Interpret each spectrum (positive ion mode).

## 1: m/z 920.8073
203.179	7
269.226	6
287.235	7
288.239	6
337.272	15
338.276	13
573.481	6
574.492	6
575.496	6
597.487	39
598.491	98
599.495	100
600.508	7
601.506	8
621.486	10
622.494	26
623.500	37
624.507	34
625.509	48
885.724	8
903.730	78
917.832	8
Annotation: Best ion formula, uncertain: C60H106NO5+. This ion alone may not settle the call. Observed at 591 s.

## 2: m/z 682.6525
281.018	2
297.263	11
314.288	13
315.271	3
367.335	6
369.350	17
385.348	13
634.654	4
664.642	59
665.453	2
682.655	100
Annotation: Losses from the precursor: H2O to 664.642. Tentative formulas, best first: C46H84NO2+ 0.70; C43H88NO2S+ 0.30. Top candidate: [M+H]+ of C46H83NO2. Assuming C46H84NO2+: main product ions: 664.642 C46H82NO+, 385.348 C27H45O+, 367.335 C27H43+. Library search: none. Observed at 558 s.

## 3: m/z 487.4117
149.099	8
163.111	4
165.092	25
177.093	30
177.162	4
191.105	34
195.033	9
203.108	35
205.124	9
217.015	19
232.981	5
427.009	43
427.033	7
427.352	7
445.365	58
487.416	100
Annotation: Losses from the precursor: C3H6 to 445.365. Low-mass fragments fit 165.092 C10H13O2+. No formula scored well. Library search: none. Observed at 606 s.

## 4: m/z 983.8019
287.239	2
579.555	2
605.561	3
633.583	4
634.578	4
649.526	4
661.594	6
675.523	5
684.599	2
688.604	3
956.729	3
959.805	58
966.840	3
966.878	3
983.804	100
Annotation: Best ion formula, uncertain: C63H108NaO6+. This ion alone may not settle the call. Observed at 647 s.

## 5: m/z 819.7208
184.080	3
257.214	2
519.438	21	C28H59N2O6+
520.434	4	C32H58NO4+
520.452	5	C33H60O4+•
521.451	12	C28H61N2O6+
521.476	5
522.454	8	C32H60NO4+
599.503	11	C34H67N2O6+
600.513	7	C39H68O4+•
601.506	6	C38H67NO4+•
602.514	11	C38H68NO4+
602.535	3	C35H72NO6+
603.539	1
625.435	2
785.600	2
799.658	2
801.603	3
801.706	2	C50H93N2O5+
802.680	4
802.698	9
819.717	100	C50H95N2O6+ (precursor)
Annotation: Best ion formula, uncertain: C50H95N2O6+. This ion alone may not settle the call. (p = 0.51). Observed at 581 s.

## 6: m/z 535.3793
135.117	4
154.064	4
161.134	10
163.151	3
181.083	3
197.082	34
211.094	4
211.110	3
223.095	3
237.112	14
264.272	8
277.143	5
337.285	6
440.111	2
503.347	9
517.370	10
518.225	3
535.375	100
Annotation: Losses from the precursor: H2O to 517.370. Low-mass fragments fit 135.117 C10H15+. No formula scored well. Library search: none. Observed at 568 s.

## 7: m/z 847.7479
545.472	1
546.454	1	C34H60NO4+
547.475	2	C35H63O4+
548.478	10
549.478	15	C34H63NO4+•
550.483	14	C34H64NO4+
551.493	3
573.486	3
574.477	1
574.503	1	C33H68NO6+
575.497	3	C32H67N2O6+
576.507	6
577.514	3	C32H69N2O6+
578.511	3
600.507	4
601.512	10
602.515	10	C38H68NO4+
787.700	1
812.717	1	C52H94NO5+
829.744	1	C52H97N2O5+
830.723	13	C52H96NO6+
847.748	100	C52H99N2O6+ (precursor)
Annotation: Best ion formula, uncertain: C52H99N2O6+. This ion alone may not settle the call. (p = 0.52). Observed at 598 s.

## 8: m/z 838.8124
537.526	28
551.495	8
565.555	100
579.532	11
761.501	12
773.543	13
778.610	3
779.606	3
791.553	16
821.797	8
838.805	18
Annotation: Best ion formula, uncertain: C53H106NO5+. Observed at 669 s.

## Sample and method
Sample origin: Rattus norvegicus
Method: QTOF positive mode
Material: plasma
Title: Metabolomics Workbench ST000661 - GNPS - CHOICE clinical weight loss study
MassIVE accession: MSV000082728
